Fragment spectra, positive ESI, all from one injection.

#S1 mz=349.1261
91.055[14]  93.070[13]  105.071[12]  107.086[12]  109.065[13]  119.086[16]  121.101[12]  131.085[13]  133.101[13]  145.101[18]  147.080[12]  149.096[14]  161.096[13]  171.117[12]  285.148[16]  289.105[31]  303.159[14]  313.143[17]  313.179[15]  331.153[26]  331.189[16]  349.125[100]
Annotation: Ion C16H22NaO7+, likely [M+Na]+ of C16H22O7; structure open. This scan alone may not settle the call. RT 353 s.
Annotated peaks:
  m/z 349.125 C16H22NaO7+ precursor
  m/z 289.105 C14H18NaO5+ loss of C2H4O2
  m/z 171.117 C13H15+
  m/z 161.096 C11H13O+
  m/z 149.096 C10H13O+
  m/z 147.080 C10H11O+
  m/z 119.086 C9H11+
  m/z 109.065 C7H9O+
  m/z 107.086 C8H11+
  m/z 105.071 C8H9+
  m/z 93.070 C7H9+
  m/z 91.055 C7H7+
Possible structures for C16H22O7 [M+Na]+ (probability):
  (3,5-diacetyloxy-7-hydroxy-1-adamantyl) acetate, CC(=O)OC12CC3(O)CC(OC(C)=O)(C1)CC(OC(C)=O)(C3)C2, p=0.05
  CC=CC1OC2CC(C)OC(=O)C2C(OC(C)=O)C1OC(C)=O, p=0.03
  CC(=O)OCC1OC2C(OC(C)=O)OC3CC14CCCCC24O3, p=0.03
  none of these, p=0.89

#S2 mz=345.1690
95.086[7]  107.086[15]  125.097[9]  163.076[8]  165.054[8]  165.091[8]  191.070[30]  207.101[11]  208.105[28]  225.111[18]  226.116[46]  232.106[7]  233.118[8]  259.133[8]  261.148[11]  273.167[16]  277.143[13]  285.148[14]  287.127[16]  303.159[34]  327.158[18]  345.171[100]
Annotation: Ion formula C20H25O5+; adduct and structure open. RT 346 s.
Annotated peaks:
  m/z 345.171 C20H25O5+ precursor
  m/z 327.158 C20H23O4+ loss of H2O
  m/z 303.159 C18H23O4+ loss of C2H2O
  m/z 287.127 C17H19O4+ loss of C3H6O
  m/z 285.148 C18H21O3+ loss of C2H4O2
  m/z 277.143 C16H21O4+ loss of C4H4O
  m/z 261.148 C16H21O3+ loss of C4H4O2
  m/z 259.133 C16H19O3+ loss of C4H6O2
  m/z 233.118 C14H17O3+
  m/z 191.070 C11H11O3+
  m/z 165.091 C10H13O2+
  m/z 165.054 C9H9O3+
  m/z 163.076 C10H11O2+
  m/z 125.097 C8H13O+
  m/z 107.086 C8H11+
  m/z 95.086 C7H11+

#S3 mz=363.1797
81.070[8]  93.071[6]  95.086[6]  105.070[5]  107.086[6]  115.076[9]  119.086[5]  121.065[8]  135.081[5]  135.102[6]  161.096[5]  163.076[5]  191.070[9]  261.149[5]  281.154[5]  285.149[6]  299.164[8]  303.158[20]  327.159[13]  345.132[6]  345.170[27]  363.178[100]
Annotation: Mass differences fit H2O to 345.170, 2 H2O to 327.159, CH2O2 + H2O to 299.164. Small ions: 135.102 C6H15O3+, 121.065 C8H9O+, 119.086 C9H11+, 115.076 C6H11O2+, 107.086 C8H11+, 105.070 C8H9+, 95.086 C7H11+, 93.071 C7H9+, 81.070 C6H9+. RT 359 s.

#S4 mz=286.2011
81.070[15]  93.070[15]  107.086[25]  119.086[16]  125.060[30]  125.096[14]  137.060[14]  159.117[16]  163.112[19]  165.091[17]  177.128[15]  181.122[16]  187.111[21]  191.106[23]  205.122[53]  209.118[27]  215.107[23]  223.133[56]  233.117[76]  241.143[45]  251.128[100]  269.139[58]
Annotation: Best ion formula, uncertain: C15H28NO4+. RT 329 s.
Annotated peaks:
  m/z 241.143 C13H21O4+ loss of C2H7N
  m/z 223.133 C13H19O3+ loss of C2H9NO
  m/z 209.118 C12H17O3+ loss of C3H11NO
  m/z 205.122 C13H17O2+ loss of C2H11NO2
  m/z 187.111 C13H15O+ loss of C2H13NO3
  m/z 181.122 C11H17O2+
  m/z 177.128 C12H17O+
  m/z 159.117 C12H15+
  m/z 137.060 C8H9O2+
  m/z 125.096 C8H13O+
  m/z 125.060 C7H9O2+
  m/z 119.086 C9H11+
  m/z 107.086 C8H11+
  m/z 93.070 C7H9+
  m/z 81.070 C6H9+

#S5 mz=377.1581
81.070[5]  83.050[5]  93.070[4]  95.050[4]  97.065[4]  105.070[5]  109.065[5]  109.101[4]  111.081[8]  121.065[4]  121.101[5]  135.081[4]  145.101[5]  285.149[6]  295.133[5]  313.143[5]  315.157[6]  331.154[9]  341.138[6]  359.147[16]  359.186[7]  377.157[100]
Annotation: Mass differences fit 2 H2O to 341.138, CH2O2 to 331.154, CH2O2 + H2O to 313.143. Small ions: 121.065 C8H9O+, 111.081 C7H11O+, 109.101 C8H13+, 109.065 C7H9O+, 105.070 C8H9+, 97.065 C6H9O+, 93.070 C7H9+, 83.050 C5H7O+, 81.070 C6H9+. RT 336 s.

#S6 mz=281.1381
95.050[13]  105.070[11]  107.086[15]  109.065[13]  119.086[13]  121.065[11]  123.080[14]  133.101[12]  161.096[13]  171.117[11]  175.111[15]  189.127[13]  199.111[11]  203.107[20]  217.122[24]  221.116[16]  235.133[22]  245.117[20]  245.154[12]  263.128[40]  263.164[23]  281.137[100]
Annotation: Ion C15H21O5+, likely [M+H]+ of C15H20O5; structure open. RT 335 s.
Annotated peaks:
  m/z 281.137 C15H21O5+ precursor
  m/z 263.128 C15H19O4+ loss of H2O
  m/z 245.117 C15H17O3+ loss of 2 H2O
  m/z 235.133 C14H19O3+ loss of CH2O2
  m/z 217.122 C14H17O2+ loss of CH2O2 + H2O
  m/z 203.107 C13H15O2+ loss of C2H6O3
  m/z 189.127 C13H17O+ loss of C2H4O4
  m/z 175.111 C12H15O+
  m/z 171.117 C13H15+
  m/z 161.096 C11H13O+
  m/z 121.065 C8H9O+
  m/z 119.086 C9H11+
  m/z 109.065 C7H9O+
  m/z 107.086 C8H11+
  m/z 105.070 C8H9+
  m/z 95.050 C6H7O+

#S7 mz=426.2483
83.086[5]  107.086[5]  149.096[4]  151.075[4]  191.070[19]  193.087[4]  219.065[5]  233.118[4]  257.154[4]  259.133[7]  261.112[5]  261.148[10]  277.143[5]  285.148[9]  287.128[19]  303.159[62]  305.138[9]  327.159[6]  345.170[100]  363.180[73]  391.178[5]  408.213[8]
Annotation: Ion C22H36NO7+, likely [M+NH4]+ of C22H32O7; structure open. This scan alone may not settle the call. RT 343 s.
Annotated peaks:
  m/z 363.180 C20H27O6+ loss of C2H9NO
  m/z 345.170 C20H25O5+ loss of C2H11NO2
  m/z 327.159 C20H23O4+ loss of C2H13NO3
  m/z 261.148 C16H21O3+
  m/z 219.065 C12H11O4+
  m/z 191.070 C11H11O3+
  m/z 149.096 C10H13O+
  m/z 107.086 C8H11+
  m/z 83.086 C6H11+

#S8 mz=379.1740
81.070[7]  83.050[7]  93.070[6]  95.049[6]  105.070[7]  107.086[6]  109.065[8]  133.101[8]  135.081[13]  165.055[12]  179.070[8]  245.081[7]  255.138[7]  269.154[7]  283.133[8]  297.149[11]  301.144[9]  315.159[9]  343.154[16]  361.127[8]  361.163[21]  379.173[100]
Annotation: Mass differences fit H2O to 361.163, 2 H2O to 343.154, CH2O2 + H2O to 315.159. Small ions: 109.065 C7H9O+, 107.086 C8H11+, 105.070 C8H9+, 95.049 C6H7O+, 93.070 C7H9+, 83.050 C5H7O+, 81.070 C6H9+. RT 332 s.

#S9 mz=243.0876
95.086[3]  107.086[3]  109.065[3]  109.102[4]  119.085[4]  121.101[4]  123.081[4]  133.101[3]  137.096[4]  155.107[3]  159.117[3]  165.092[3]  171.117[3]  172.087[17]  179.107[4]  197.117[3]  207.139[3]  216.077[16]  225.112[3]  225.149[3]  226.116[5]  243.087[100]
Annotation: [M+H]+ of C12H10N4O2; best candidate, uncertain: lumichrome, Cc1cc2nc3[nH]c(=O)[nH]c(=O)c3nc2cc1C. RT 330 s.

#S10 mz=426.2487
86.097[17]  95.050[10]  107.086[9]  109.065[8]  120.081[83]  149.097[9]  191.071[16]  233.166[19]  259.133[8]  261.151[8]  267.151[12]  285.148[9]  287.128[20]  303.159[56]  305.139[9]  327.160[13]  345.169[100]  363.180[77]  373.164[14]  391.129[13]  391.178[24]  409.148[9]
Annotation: Best ion formula, uncertain: C22H36NO7+. This scan alone may not settle the call. RT 354 s.
Annotated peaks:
  m/z 363.180 C20H27O6+ loss of C2H9NO
  m/z 345.169 C20H25O5+ loss of C2H11NO2
  m/z 327.160 C20H23O4+ loss of C2H13NO3
  m/z 191.071 C11H11O3+
  m/z 149.097 C10H13O+
  m/z 109.065 C7H9O+
  m/z 107.086 C8H11+
  m/z 95.050 C6H7O+

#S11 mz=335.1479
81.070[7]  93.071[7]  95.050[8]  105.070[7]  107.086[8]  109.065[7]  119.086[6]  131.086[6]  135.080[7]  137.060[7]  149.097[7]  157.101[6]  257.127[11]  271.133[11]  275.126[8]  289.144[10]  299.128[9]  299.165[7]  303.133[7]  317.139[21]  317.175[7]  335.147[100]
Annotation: Mass differences fit H2O to 317.139, 2 H2O to 299.128, CH2O2 to 289.144, CH2O2 + H2O to 271.133. Small ions: 157.101 C12H13+, 149.097 C10H13O+, 137.060 C8H9O2+, 119.086 C9H11+, 109.065 C7H9O+, 107.086 C8H11+, 105.070 C8H9+, 93.071 C7H9+, 81.070 C6H9+. RT 346 s.

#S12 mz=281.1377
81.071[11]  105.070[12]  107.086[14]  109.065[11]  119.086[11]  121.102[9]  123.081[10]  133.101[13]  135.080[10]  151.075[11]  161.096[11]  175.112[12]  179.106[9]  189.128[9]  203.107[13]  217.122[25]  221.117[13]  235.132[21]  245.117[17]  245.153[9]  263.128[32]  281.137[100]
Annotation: Mass differences fit H2O to 263.128, 2 H2O to 245.117, CH2O2 to 235.132, CH2O2 + H2O to 217.122. Small ions: 119.086 C9H11+, 109.065 C7H9O+, 107.086 C8H11+, 105.070 C8H9+, 81.071 C6H9+. RT 328 s.

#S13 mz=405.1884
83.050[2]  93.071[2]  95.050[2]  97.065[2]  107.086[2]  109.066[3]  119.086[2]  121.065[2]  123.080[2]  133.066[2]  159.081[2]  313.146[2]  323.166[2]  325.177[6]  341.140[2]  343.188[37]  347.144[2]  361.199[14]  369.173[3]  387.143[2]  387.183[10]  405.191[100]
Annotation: Mass differences fit CO2 to 361.199. Small ions: 107.086 C8H11+, 97.065 C6H9O+. RT 328 s.

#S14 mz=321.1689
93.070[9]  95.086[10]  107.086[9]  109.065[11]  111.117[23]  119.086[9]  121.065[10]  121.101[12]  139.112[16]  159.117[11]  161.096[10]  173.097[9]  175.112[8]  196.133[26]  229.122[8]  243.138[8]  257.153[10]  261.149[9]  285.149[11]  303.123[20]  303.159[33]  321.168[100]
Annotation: Mass differences fit H2O to 303.159, 2 H2O to 285.149, CH2O2 + H2O to 257.153, C6H10O5 to 159.117. Small ions: 159.117 C12H15+, 139.112 C9H15O+, 121.065 C8H9O+, 119.086 C9H11+, 111.117 C8H15+, 109.065 C7H9O+, 107.086 C8H11+, 95.086 C7H11+, 93.070 C7H9+. RT 345 s.

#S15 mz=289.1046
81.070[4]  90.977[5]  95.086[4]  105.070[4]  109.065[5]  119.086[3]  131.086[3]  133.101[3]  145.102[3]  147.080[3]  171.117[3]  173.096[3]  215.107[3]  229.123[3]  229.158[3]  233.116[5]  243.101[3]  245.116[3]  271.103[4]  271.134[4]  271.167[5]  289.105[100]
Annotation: Ion C14H18NaO5+, likely [M+Na]+ of C14H18O5; structure open. RT 356 s.
Annotated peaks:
  m/z 289.105 C14H18NaO5+ precursor
  m/z 215.107 C14H15O2+ loss of H3NaO3
  m/z 173.096 C12H13O+
  m/z 171.117 C13H15+
  m/z 147.080 C10H11O+
  m/z 119.086 C9H11+
  m/z 109.065 C7H9O+
  m/z 105.070 C8H9+
  m/z 95.086 C7H11+
  m/z 81.070 C6H9+

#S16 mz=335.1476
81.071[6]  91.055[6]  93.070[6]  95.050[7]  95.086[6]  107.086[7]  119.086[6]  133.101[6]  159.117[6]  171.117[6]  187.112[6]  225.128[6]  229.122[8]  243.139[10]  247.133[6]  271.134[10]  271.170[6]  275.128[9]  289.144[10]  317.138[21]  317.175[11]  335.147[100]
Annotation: Mass differences fit H2O to 317.138, CH2O2 to 289.144, C2H4O2 to 275.128, C6H8O6 to 159.117. Small ions: 171.117 C13H15+, 159.117 C12H15+, 119.086 C9H11+, 107.086 C8H11+, 95.086 C7H11+, 95.050 C6H7O+, 93.070 C7H9+, 91.055 C7H7+, 81.071 C6H9+. RT 328 s.

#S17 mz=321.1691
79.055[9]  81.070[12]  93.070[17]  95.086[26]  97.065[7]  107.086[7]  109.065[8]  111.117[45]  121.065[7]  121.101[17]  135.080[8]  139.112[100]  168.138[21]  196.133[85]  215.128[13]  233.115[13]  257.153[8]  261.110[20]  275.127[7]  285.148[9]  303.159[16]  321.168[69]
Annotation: Mass differences fit H2O to 303.159. Small ions: 168.138 C10H18NO+, 139.112 C9H15O+, 121.065 C8H9O+, 111.117 C8H15+, 109.065 C7H9O+, 107.086 C8H11+, 97.065 C6H9O+, 95.086 C7H11+, 93.070 C7H9+, 81.070 C6H9+, 79.055 C6H7+. RT 357 s.

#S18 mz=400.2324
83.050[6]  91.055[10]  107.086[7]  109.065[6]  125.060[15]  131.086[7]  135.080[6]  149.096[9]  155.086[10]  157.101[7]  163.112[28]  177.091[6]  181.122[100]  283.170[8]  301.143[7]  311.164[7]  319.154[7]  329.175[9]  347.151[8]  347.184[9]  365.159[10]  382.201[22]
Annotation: Ion C20H34NO7+, likely [M+NH4]+ of C20H30O7; structure open. RT 331 s.
Annotated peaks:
  m/z 329.175 C20H25O4+ loss of H9NO3
  m/z 319.154 C18H23O5+ loss of C2H11NO2
  m/z 311.164 C20H23O3+ loss of H11NO4
  m/z 301.143 C18H21O4+ loss of C2H13NO3
  m/z 283.170 C19H23O2+
  m/z 181.122 C11H17O2+
  m/z 177.091 C11H13O2+
  m/z 163.112 C11H15O+
  m/z 157.101 C12H13+
  m/z 155.086 C12H11+
  m/z 149.096 C10H13O+
  m/z 125.060 C7H9O2+
  m/z 109.065 C7H9O+
  m/z 107.086 C8H11+
  m/z 91.055 C7H7+
  m/z 83.050 C5H7O+

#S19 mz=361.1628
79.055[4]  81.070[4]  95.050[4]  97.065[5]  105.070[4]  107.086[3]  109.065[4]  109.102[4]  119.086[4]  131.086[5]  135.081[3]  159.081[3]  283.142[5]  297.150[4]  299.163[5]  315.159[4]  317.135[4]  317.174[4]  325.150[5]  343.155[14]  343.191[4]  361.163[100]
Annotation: Mass differences fit CO2 to 317.174, CH2O2 to 315.159. Small ions: 119.086 C9H11+, 109.102 C8H13+, 109.065 C7H9O+, 107.086 C8H11+, 105.070 C8H9+, 97.065 C6H9O+, 95.050 C6H7O+, 81.070 C6H9+, 79.055 C6H7+. RT 355 s.

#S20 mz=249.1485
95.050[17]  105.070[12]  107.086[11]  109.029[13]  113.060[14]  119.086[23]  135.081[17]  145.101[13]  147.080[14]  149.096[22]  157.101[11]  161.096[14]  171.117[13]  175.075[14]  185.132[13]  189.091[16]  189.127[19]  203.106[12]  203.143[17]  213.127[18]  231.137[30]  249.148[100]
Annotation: Ion C15H21O3+, likely [M+H]+ of C15H20O3; structure open. RT 330 s.
Annotated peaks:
  m/z 249.148 C15H21O3+ precursor
  m/z 213.127 C15H17O+ loss of 2 H2O
  m/z 203.143 C14H19O+ loss of CH2O2
  m/z 203.106 C13H15O2+ loss of C2H6O
  m/z 189.127 C13H17O+ loss of C2H4O2
  m/z 189.091 C12H13O2+ loss of C3H8O
  m/z 185.132 C14H17+ loss of CH2O2 + H2O
  m/z 175.075 C11H11O2+ loss of C4H10O
  m/z 171.117 C13H15+ loss of C2H6O3
  m/z 161.096 C11H13O+ loss of C4H8O2
  m/z 157.101 C12H13+ loss of C3H8O3
  m/z 149.096 C10H13O+
  m/z 147.080 C10H11O+
  m/z 119.086 C9H11+
  m/z 113.060 C6H9O2+
  m/z 109.029 C6H5O2+
  m/z 107.086 C8H11+
  m/z 105.070 C8H9+
  m/z 95.050 C6H7O+

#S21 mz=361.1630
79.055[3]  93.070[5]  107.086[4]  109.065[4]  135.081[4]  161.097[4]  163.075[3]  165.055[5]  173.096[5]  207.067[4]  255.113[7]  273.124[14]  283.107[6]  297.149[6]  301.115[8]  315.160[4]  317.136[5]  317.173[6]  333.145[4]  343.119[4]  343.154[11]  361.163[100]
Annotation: Ion C20H25O6+, likely [M+H]+ of C20H24O6; structure open. This scan alone may not settle the call. RT 335 s.
Annotated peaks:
  m/z 361.163 C20H25O6+ precursor
  m/z 343.154 C20H23O5+ loss of H2O
  m/z 315.160 C19H23O4+ loss of CH2O2
  m/z 297.149 C19H21O3+ loss of CH2O2 + H2O
  m/z 173.096 C12H13O+
  m/z 165.055 C9H9O3+
  m/z 163.075 C10H11O2+
  m/z 161.097 C11H13O+
  m/z 109.065 C7H9O+
  m/z 107.086 C8H11+
  m/z 93.070 C7H9+
  m/z 79.055 C6H7+
Possible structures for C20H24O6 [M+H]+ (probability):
  Triptolide, CC(C)C12OC1C1OC13C1(C)CCC4=C(COC4=O)C1CC1OC13C2O, p=0.23
  none of these, p=0.77

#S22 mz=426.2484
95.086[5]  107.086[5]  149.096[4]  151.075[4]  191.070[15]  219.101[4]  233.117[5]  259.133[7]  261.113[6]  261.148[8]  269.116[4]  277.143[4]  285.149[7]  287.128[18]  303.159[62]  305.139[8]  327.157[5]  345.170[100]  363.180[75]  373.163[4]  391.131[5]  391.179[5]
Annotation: Ion C22H36NO7+, likely [M+NH4]+ of C22H32O7; structure open. This scan alone may not settle the call. RT 348 s.
Annotated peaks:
  m/z 363.180 C20H27O6+ loss of C2H9NO
  m/z 345.170 C20H25O5+ loss of C2H11NO2
  m/z 277.143 C16H21O4+
  m/z 261.148 C16H21O3+
  m/z 233.117 C14H17O3+
  m/z 191.070 C11H11O3+
  m/z 151.075 C9H11O2+
  m/z 149.096 C10H13O+
  m/z 107.086 C8H11+
  m/z 95.086 C7H11+

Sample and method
Source given for the study: environmental samples
MS platform: Q Exactive
Study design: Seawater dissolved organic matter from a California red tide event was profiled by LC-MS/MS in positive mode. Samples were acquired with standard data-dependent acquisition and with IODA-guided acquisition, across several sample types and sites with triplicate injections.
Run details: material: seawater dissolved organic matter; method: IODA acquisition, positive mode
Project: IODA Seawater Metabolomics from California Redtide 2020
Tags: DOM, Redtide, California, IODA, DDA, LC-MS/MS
